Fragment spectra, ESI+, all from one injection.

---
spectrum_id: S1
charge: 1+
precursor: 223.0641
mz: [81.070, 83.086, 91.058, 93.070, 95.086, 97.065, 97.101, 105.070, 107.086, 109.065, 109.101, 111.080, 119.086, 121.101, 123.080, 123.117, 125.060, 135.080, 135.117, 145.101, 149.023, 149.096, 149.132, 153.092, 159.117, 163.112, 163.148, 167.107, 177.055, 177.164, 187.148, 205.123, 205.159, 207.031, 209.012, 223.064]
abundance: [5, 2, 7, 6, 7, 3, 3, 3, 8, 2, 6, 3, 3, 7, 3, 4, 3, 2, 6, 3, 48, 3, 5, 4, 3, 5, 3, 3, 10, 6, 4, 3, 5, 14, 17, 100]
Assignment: Small ions: 135.080 C9H11O+, 119.086 C9H11+, 111.080 C7H11O+, 109.065 C7H9O+, 107.086 C8H11+, 105.070 C8H9+, 97.101 C7H13+, 97.065 C6H9O+, 95.086 C7H11+, 93.070 C7H9+, 83.086 C6H11+, 81.070 C6H9+. tR 10.0 min.

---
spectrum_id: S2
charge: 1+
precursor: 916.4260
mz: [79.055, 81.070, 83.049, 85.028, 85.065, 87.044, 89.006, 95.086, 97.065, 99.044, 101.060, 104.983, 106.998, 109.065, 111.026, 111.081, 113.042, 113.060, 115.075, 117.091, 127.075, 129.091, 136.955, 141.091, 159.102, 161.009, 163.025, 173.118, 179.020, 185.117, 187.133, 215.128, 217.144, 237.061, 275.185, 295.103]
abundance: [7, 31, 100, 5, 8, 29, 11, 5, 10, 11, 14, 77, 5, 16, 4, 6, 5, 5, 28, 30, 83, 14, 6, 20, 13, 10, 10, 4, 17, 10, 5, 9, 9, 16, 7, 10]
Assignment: Small ions: 159.102 C8H15O3+, 141.091 C8H13O2+, 129.091 C7H13O2+, 127.075 C7H11O2+, 117.091 C6H13O2+, 115.075 C6H11O2+, 113.060 C6H9O2+, 111.081 C7H11O+, 109.065 C7H9O+, 101.060 C5H9O2+, 99.044 C5H7O2+, 97.065 C6H9O+, 87.044 C4H7O2+, 85.065 C5H9O+, 85.028 C4H5O2+, 83.049 C5H7O+, 81.070 C6H9+, 79.055 C6H7+. tR 10.0 min.

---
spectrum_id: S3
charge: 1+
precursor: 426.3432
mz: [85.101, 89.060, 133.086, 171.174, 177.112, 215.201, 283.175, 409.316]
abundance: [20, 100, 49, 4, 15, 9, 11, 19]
label: ["C6H13+", "C4H9O2+", "C6H13O3+", "C11H23O+", "C8H17O4+", "C13H27O2+", "C12H27O7+", "C21H45O7+"]
Assignment: Tentatively CCCCCCCCCOCCOCCOCCOCCOCCOCCO (C21H44O7, [M+NH4]+). Class: Organooxygen compounds. tR 10.0 min.
Structure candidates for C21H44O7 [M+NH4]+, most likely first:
CCCCCCCCCOCCOCCOCCOCCOCCOCCO, p=66%
none of these, p=34%

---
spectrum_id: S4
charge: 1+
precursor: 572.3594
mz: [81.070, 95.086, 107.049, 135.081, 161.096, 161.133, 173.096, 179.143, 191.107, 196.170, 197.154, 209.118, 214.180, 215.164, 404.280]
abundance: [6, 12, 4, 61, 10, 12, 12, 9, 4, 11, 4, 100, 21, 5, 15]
label: ["C6H9+", "C7H11+", "C7H7O+", "C9H11O+", "C11H13O+", "C12H17+", "C12H13O+", "C12H19O+", "C12H15O2+", "C12H22NO+", "C12H21O2+", "C12H17O3+", "C12H24NO2+", "C12H23O3+", "C24H38NO4+"]
Assignment: C33H50NO7+; most likely C33H49NO7 as [M+H]+. No structure assigned. tR 10.1 min.

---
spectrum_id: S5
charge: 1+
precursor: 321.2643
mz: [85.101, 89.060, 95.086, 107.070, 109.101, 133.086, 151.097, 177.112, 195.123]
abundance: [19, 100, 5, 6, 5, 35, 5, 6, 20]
label: ["C6H13+", null, "C7H11+", "C4H11O3+", "C8H13+", null, "C6H15O4+", null, "C8H19O5+"]
Assignment: [M+H]+ of C17H36O5; a weak lead is 2-[2-[2-(2-nonoxyethoxy)ethoxy]ethoxy]ethanol, CCCCCCCCCOCCOCCOCCOCCO or something close to it. Class: Organooxygen compounds. tR 10.1 min.
Structure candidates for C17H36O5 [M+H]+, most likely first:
2-[2-[2-(2-nonoxyethoxy)ethoxy]ethoxy]ethanol, CCCCCCCCCOCCOCCOCCOCCO, p=20%
none of these, p=80%

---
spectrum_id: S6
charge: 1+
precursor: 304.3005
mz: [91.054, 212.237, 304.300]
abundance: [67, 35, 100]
label: ["C7H7+", "C14H30N+", "C21H38N+ (precursor)"]
Assignment: Benzododecinium, CCCCCCCCCCCC[N+](C)(C)Cc1ccccc1 or a close isomer (C21H38N, [M]+). Class: Benzene and substituted derivatives. tR 10.1 min.
Structure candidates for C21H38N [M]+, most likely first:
Benzododecinium, CCCCCCCCCCCC[N+](C)(C)Cc1ccccc1, p=97%
none of these, p=3%

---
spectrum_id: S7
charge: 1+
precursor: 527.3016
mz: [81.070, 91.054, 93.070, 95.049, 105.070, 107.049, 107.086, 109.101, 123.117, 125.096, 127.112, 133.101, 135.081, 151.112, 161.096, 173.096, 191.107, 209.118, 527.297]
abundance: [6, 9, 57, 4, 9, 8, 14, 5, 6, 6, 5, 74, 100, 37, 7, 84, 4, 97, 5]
label: ["C6H9+", "C7H7+", "C7H9+", "C6H7O+", "C8H9+", "C7H7O+", "C8H11+", "C8H13+", "C9H15+", "C8H13O+", "C8H15O+", "C10H13+", "C9H11O+", "C10H15O+", "C11H13O+", "C12H13O+", "C12H15O2+", "C12H17O3+", "C31H43O7+ (precursor)"]
Assignment: Ion formula probably C31H43O7+. tR 10.1 min.

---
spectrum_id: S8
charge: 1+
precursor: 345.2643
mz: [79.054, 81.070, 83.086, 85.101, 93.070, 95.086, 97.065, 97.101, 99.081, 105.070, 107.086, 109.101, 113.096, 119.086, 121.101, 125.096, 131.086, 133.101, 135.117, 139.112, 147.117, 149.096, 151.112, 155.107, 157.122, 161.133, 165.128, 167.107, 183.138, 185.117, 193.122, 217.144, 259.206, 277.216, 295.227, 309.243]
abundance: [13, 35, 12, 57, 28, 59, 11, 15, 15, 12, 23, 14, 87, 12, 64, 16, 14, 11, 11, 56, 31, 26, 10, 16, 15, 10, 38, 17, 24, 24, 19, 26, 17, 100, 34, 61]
label: ["C6H7+", "C6H9+", "C6H11+", "C6H13+", "C7H9+", "C7H11+", "C6H9O+", "C7H13+", "C6H11O+", "C8H9+", "C8H11+", "C8H13+", "C7H13O+", "C9H11+", "C9H13+", "C8H13O+", "C10H11+", "C10H13+", "C10H15+", "C9H15O+", "C11H15+", "C10H13O+", "C10H15O+", "C9H15O2+", "C9H17O2+", "C12H17+", "C11H17O+", "C10H15O2+", "C11H19O2+", "C10H17O3+", null, "C11H21O4+", "C18H27O+", "C18H29O2+", "C18H31O3+", "C19H33O3+"]
Assignment: A weak lead: FA 18:1;O3 methyl ester, C19H36O5, [M+H]+. tR 10.1 min.

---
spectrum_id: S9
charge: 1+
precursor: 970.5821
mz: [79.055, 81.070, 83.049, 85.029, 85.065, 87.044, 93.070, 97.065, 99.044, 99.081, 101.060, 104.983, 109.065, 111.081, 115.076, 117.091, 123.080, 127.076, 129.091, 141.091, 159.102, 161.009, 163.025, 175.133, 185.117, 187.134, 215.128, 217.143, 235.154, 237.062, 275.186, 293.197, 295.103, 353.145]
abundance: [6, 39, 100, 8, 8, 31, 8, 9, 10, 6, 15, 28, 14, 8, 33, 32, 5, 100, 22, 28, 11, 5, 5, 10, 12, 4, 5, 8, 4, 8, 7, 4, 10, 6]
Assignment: Small ions: 159.102 C8H15O3+, 141.091 C8H13O2+, 129.091 C7H13O2+, 127.076 C7H11O2+, 123.080 C8H11O+, 117.091 C6H13O2+, 115.076 C6H11O2+, 111.081 C7H11O+, 109.065 C7H9O+, 101.060 C5H9O2+, 99.081 C6H11O+, 99.044 C5H7O2+, 97.065 C6H9O+, 93.070 C7H9+, 87.044 C4H7O2+, 85.065 C5H9O+, 85.029 C4H5O2+, 83.049 C5H7O+, 81.070 C6H9+, 79.055 C6H7+. tR 10.1 min.

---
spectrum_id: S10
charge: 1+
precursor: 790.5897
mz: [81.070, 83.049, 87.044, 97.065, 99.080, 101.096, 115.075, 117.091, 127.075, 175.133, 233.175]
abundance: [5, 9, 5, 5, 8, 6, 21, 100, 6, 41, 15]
label: ["C6H9+", "C5H7O+", "C4H7O2+", "C6H9O+", "C6H11O+", "C6H13O+", "C6H11O2+", "C6H13O2+", "C7H11O2+", "C9H19O3+", "C12H25O4+"]
Assignment: Likely CC(O)COC(C)COC(C)COC(C)COC(C)COC(C)COC(C)COC(C)COC(C)COC(C)COC(C)COC(C)COC(C)CO (C39H80O14, [M+NH4]+). Class: Organooxygen compounds. tR 10.1 min.
Structure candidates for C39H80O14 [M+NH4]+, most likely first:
CC(O)COC(C)COC(C)COC(C)COC(C)COC(C)COC(C)COC(C)COC(C)COC(C)COC(C)COC(C)COC(C)CO, p=75%
none of these, p=25%

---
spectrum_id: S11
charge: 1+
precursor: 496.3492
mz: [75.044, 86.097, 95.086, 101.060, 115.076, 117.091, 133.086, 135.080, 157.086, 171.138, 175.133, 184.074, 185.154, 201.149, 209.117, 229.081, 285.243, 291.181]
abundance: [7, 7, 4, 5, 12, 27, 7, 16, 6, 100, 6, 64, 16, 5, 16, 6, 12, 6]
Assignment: Small ions: 171.138 C10H19O2+, 157.086 C8H13O3+, 135.080 C9H11O+, 133.086 C6H13O3+, 117.091 C6H13O2+, 115.076 C6H11O2+, 101.060 C5H9O2+, 86.097 C5H12N+, 75.044 C3H7O2+. tR 10.1 min.

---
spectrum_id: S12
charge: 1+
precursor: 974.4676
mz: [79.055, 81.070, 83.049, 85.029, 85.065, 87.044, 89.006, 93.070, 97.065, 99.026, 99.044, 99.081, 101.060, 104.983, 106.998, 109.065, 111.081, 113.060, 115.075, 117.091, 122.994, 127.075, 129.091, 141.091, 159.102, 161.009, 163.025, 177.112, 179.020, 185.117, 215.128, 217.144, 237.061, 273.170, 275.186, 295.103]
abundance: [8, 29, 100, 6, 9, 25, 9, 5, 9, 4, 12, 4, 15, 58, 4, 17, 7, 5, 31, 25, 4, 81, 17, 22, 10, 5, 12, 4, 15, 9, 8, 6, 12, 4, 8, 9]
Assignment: Small ions: 159.102 C8H15O3+, 141.091 C8H13O2+, 129.091 C7H13O2+, 127.075 C7H11O2+, 117.091 C6H13O2+, 115.075 C6H11O2+, 113.060 C6H9O2+, 111.081 C7H11O+, 109.065 C7H9O+, 101.060 C5H9O2+, 99.044 C5H7O2+, 97.065 C6H9O+, 87.044 C4H7O2+, 85.065 C5H9O+, 85.029 C4H5O2+, 83.049 C5H7O+, 81.070 C6H9+, 79.055 C6H7+. tR 10.2 min.

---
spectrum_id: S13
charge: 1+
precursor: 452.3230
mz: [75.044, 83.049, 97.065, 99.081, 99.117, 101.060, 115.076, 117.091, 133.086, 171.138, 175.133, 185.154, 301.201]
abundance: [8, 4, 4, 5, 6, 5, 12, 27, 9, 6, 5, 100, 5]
label: ["C3H7O2+", "C5H7O+", "C6H9O+", "C6H11O+", "C7H15+", "C5H9O2+", "C6H11O2+", "C6H13O2+", "C6H13O3+", "C10H19O2+", "C9H19O3+", "C11H21O2+", null]
Assignment: C22H46NO8+; most likely C22H42O8 as [M+NH4]+. No structure assigned. tR 10.2 min.

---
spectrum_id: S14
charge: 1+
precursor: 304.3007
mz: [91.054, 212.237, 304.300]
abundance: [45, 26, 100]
label: ["C7H7+", "C14H30N+", "C21H38N+ (precursor)"]
Assignment: Benzododecinium, CCCCCCCCCCCC[N+](C)(C)Cc1ccccc1 or a close isomer (C21H38N, [M]+). Class: Benzene and substituted derivatives. tR 10.2 min.
Structure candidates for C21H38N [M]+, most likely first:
Benzododecinium, CCCCCCCCCCCC[N+](C)(C)Cc1ccccc1, p=97%
none of these, p=3%

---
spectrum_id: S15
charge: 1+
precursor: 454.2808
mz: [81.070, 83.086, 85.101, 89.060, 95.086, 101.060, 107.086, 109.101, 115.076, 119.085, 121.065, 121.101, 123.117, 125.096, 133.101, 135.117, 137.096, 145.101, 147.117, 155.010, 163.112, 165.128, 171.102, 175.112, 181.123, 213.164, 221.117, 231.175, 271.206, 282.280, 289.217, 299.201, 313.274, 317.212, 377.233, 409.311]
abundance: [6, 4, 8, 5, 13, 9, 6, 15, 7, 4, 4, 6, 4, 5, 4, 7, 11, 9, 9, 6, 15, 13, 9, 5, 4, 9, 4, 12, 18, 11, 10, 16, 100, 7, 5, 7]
label: ["C6H9+", "C6H11+", "C6H13+", null, "C7H11+", "C5H9O2+", "C8H11+", "C8H13+", "C6H11O2+", "C9H11+", "C8H9O+", "C9H13+", "C9H15+", "C8H13O+", "C10H13+", "C10H15+", "C9H13O+", "C11H13+", "C11H15+", null, "C11H15O+", "C11H17O+", "C9H15O3+", "C12H15O+", "C11H17O2+", "C16H21+", "C13H17O3+", "C16H23O+", "C19H27O+", "C18H36NO+", "C19H29O2+", null, "C19H37O3+", "C20H29O3+", "C22H33O5+", null]
Assignment: Ion formula probably C24H40NO7+. tR 10.2 min.

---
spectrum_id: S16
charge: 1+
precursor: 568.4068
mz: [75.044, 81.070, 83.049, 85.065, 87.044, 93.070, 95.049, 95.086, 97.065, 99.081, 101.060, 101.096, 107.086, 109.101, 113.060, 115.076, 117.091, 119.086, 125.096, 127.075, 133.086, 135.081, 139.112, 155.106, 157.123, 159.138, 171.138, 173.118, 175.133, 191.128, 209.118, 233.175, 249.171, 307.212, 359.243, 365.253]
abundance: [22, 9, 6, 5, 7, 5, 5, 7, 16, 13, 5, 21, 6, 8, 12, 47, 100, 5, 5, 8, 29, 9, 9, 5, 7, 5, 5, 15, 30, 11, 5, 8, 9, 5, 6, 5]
label: ["C3H7O2+", "C6H9+", "C5H7O+", "C5H9O+", "C4H7O2+", "C7H9+", "C6H7O+", "C7H11+", "C6H9O+", "C6H11O+", "C5H9O2+", "C6H13O+", "C8H11+", "C8H13+", "C6H9O2+", "C6H11O2+", "C6H13O2+", "C9H11+", "C8H13O+", "C7H11O2+", "C6H13O3+", "C9H11O+", "C9H15O+", "C9H15O2+", "C9H17O2+", "C9H19O2+", "C10H19O2+", "C9H17O3+", "C9H19O3+", "C9H19O4+", "C12H17O3+", "C12H25O4+", "C12H25O5+", "C15H31O6+", null, "C18H37O7+"]
Assignment: C28H58NO10+; most likely C28H54O10 as [M+NH4]+. No structure assigned. tR 10.2 min.

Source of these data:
Source given for the study: environmental samples
MS platform: Q Exactive
Preparation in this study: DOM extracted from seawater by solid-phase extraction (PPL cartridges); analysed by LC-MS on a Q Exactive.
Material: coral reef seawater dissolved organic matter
Method: Q Exactive LC-MS
Setting: coral reef
Extract: solid-phase extraction (PPL)
Data set: DOM - Curacao Coral Reef
